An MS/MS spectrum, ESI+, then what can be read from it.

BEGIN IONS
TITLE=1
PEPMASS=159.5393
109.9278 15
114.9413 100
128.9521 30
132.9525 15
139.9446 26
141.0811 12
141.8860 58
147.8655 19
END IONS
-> Reads as inorganic or metal-containing ion. Estimated probability 0.65. RT 168 s.

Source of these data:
Organism or sample type: Fungi
Acquired on: amaZon X
Preparation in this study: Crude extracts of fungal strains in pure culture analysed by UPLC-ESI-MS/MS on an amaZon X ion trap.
Method: UPLC-ESI-MS/MS, amaZon X
Material: crude extract of pure fungal culture
Setting: root endosphere isolate
Study: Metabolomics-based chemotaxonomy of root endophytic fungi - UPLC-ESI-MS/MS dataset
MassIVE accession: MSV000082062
